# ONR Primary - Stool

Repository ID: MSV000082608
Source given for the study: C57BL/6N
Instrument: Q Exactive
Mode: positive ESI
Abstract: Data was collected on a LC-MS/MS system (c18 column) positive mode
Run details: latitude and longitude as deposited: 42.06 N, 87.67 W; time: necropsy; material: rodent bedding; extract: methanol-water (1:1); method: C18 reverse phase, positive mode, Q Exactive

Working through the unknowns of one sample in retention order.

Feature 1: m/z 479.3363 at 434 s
	69.070 8 = C5H9+
	81.034 29 = C5H5O+
	81.070 23 = C6H9+
	83.086 17 = C6H11+
	93.070 8 = C7H9+
	95.085 16 = C7H11+
	109.028 100 = C6H5O2+
	127.039 34 = C6H7O3+
	135.116 7 = C10H15+
	169.049 47 = C8H9O4+
Tentative composition C28H47O6+.

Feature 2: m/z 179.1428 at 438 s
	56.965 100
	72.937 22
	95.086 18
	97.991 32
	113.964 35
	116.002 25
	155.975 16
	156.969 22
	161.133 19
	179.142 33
The ion is C12H19O+. This scan alone may not settle the call. Some main peaks are unassigned, so the spectrum may be mixed.

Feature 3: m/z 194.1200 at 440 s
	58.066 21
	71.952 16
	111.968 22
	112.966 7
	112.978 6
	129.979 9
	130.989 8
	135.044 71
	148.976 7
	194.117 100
Fragments with one fitting formula: 58.066 C3H8N+.

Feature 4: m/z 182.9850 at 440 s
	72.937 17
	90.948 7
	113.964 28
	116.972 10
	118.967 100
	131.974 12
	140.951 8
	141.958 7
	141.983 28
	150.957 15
Likely inorganic or metal-containing ion.

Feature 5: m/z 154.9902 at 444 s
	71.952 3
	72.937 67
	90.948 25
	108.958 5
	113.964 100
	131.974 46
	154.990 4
Likely inorganic or metal-containing ion.

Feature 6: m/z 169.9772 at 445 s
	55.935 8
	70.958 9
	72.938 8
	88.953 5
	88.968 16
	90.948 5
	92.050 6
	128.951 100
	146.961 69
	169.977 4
Likely inorganic or metal-containing ion.

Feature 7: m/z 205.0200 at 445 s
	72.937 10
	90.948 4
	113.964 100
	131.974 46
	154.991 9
Likely inorganic or metal-containing ion.

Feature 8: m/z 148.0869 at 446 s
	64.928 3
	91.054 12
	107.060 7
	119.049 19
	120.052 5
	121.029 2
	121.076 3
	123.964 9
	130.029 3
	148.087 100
Tentative composition C8H10N3+.

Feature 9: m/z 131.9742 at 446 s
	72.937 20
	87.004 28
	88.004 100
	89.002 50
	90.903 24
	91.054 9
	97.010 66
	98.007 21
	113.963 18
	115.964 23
Losses from the precursor: H2O to 113.963.

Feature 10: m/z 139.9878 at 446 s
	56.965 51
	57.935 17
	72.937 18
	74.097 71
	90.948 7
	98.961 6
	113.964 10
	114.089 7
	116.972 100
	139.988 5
Likely inorganic or metal-containing ion.

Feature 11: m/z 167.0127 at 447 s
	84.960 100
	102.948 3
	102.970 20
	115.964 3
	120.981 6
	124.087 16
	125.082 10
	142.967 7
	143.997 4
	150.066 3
Likely inorganic or metal-containing ion.

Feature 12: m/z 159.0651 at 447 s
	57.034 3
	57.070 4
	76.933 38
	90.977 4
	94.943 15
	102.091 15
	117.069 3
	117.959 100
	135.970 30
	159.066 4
Likely inorganic or metal-containing ion.

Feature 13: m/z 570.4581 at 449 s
	57.070 26 = C4H9+
	71.086 39 = C5H11+
	73.065 6 = C4H9O+
	85.101 10 = C6H13+
	87.044 6 = C4H7O2+
	89.060 100 = C4H9O2+
	113.069 5
	133.086 49 = C6H13O3+
	175.037 7
	177.112 12 = C8H17O4+
[M+NH4]+ of C29H60O9; a weak lead is CCCCCCCCCCCCCOCCOCCOCCOCCOCCOCCOCCOCCO or something close to it. Likely class: Organooxygen compounds.
Chance of each structure for C29H60O9 [M+NH4]+: CCCCCCCCCCCCCOCCOCCOCCOCCOCCOCCOCCOCCO, p=0.54 | CC(C)CCCCCCCCCCOCCOCCOCCOCCOCCOCCOCCOCCO, p=0.05 | CCCCCCCCCCCC(C)OCCOCCOCCOCCOCCOCCOCCOCCO, p=0.04 | not listed, p=0.37

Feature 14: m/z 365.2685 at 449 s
	57.070 2 = C4H9+
	71.086 2 = C5H11+
	142.104 2
	211.791 3
	347.257 14 = C22H35O3+ loss of H2O
	365.268 100 = precursor
Likely formula C22H36O4 ([M+H]+, ion C22H37O4+).
Chance of each structure for C22H36O4 [M+H]+: 2,4-dihydroxy-6-pentadecylbenzoic acid, CCCCCCCCCCCCCCCc1cc(O)cc(O)c1C(=O)O, p=0.38 | [3,5-bis(3-hydroxypentan-3-yl)phenyl] 2,2-dimethylbutanoate, CCC(C)(C)C(=O)Oc1cc(C(O)(CC)CC)cc(C(O)(CC)CC)c1, p=0.17 | 1-(2,3,4-trihydroxyphenyl)hexadecan-1-one, CCCCCCCCCCCCCCCC(=O)c1ccc(O)c(O)c1O, p=0.06 | not listed, p=0.39

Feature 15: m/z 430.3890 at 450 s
	57.070 4
	62.913 3
	214.845 4
	222.048 4
	311.294 100 = C20H39O2+
	312.297 16
	430.389 22 = precursor
Tentative composition C25H52NO4+.
Chance of each structure for C25H52NO4 [M]+: bis(2-hydroxyethyl)-methyl-(2-octadecanoyloxyethyl)azanium, CCCCCCCCCCCCCCCCCC(=O)OCC[N+](C)(CCO)CCO, p=0.45 | not listed, p=0.55

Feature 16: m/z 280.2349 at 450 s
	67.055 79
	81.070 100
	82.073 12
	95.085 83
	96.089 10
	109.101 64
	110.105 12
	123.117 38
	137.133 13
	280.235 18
The ion is C18H31O2+. Likely class: Fatty Acyls. What was isolated is the M+1 isotope of that ion.

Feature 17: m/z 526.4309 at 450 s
	57.070 26 = C4H9+
	71.086 26 = C5H11+
	73.065 6 = C4H9O+
	75.998 4
	85.101 22 = C6H13+
	89.060 100
	133.086 51
	177.112 11
	234.173 6
	378.818 6
[M+NH4]+ of C27H56O8; a weak lead is CCCCCCCCCCCCCOCCOCCOCCOCCOCCOCCOCCO or something close to it. Likely class: Organooxygen compounds.
Chance of each structure for C27H56O8 [M+NH4]+: CCCCCCCCCCCCCOCCOCCOCCOCCOCCOCCOCCO, p=0.69 | CC(C)CCCCCCCCCCOCCOCCOCCOCCOCCOCCOCCO, p=0.04 | not listed, p=0.27

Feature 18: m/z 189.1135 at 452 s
	107.060 6 = C6H7N2+ loss of C4H6N2
	148.087 21 = C8H10N3+ loss of C2H3N
	149.024 26
	149.082 4 = C7H9N4+ loss of C3H4
	172.087 16 = C10H10N3+ loss of NH3
	189.114 100 = precursor
The ion is C10H13N4+.

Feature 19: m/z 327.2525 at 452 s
	57.070 100 = C4H9+
	67.055 9 = C5H7+
	109.101 14 = C8H13+
	127.112 43 = C8H15O+
	327.252 17 = precursor
Tentative composition C19H35O4+.

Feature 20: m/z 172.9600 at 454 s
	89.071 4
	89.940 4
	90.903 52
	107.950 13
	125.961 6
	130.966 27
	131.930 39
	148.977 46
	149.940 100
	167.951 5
Likely inorganic or metal-containing ion.

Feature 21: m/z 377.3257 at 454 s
	57.070 30 = C4H9+
	69.070 9 = C5H9+
	71.086 30 = C5H11+
	83.998 6
	85.101 11 = C6H13+
	89.060 100
	133.085 24
	157.101 22
	159.117 23 = C12H15+
	377.321 49
[M+H]+ of C21H44O5; a weak lead is 2-[2-[2-(2-tridecoxyethoxy)ethoxy]ethoxy]ethanol, CCCCCCCCCCCCCOCCOCCOCCOCCO or something close to it. Likely class: Organooxygen compounds.
Chance of each structure for C21H44O5 [M+H]+: 2-[2-[2-(2-tridecoxyethoxy)ethoxy]ethoxy]ethanol, CCCCCCCCCCCCCOCCOCCOCCOCCO, p=0.54 | not listed, p=0.46

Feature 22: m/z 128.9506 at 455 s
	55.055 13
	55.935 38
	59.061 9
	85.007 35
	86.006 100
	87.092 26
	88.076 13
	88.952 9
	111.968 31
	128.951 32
Likely inorganic or metal-containing ion. This scan alone may not settle the call.

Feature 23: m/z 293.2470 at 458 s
	67.055 58 = C5H7+
	81.070 100 = C6H9+
	93.070 20 = C7H9+
	95.086 96 = C7H11+
	109.101 34 = C8H13+
	123.116 25 = C9H15+
	135.117 17 = C10H15+
	137.133 17 = C10H17+
	243.211 14 = C18H27+ loss of CH6O2
	293.248 29 = precursor
A weak lead: FA 18:3 methyl ester, C19H32O2, [M+H]+.

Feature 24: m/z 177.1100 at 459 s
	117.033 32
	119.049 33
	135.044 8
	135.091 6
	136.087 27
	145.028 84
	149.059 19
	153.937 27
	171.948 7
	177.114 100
Unassigned.

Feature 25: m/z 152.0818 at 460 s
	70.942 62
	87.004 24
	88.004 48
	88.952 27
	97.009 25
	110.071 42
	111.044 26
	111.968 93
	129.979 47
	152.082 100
Tentative composition C7H10N3O+.

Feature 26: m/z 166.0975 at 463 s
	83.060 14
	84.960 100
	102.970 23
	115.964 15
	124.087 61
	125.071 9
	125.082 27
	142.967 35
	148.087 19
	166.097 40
Tentative composition C8H12N3O+.

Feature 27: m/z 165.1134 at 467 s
	83.060 68 = C4H7N2+ loss of C4H6N2
	107.060 39 = C6H7N2+ loss of C2H6N2
	113.964 16
	115.964 32
	116.972 15
	124.087 100 = C6H10N3+ loss of C2H3N
	125.082 18 = C5H9N4+ loss of C3H4
	142.967 67
	148.087 84 = C8H10N3+ loss of NH3
	165.113 95 = precursor
Tentative composition C8H13N4+.

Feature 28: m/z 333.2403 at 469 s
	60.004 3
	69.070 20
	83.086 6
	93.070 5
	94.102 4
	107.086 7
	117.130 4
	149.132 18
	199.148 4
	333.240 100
Fragments with one fitting formula: 149.132 C11H17+, 107.086 C8H11+, 93.070 C7H9+, 83.086 C6H11+, 69.070 C5H9+.

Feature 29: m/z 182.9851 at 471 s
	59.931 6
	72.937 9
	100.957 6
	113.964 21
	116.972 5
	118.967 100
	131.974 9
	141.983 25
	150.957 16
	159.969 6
Likely inorganic or metal-containing ion.

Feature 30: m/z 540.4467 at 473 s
	57.070 19 = C4H9+
	71.086 29 = C5H11+
	73.065 4 = C4H9O+
	85.101 20 = C6H13+
	89.060 100
	117.091 5 = C6H13O2+
	133.086 62
	147.872 5
	177.112 9
[M+NH4]+ of C28H58O8; a weak lead is CCCCCCCCCCCCCCOCCOCCOCCOCCOCCOCCOCCO or something close to it. Likely class: Organooxygen compounds.
Chance of each structure for C28H58O8 [M+NH4]+: CCCCCCCCCCCCCCOCCOCCOCCOCCOCCOCCOCCO, p=0.62 | not listed, p=0.38
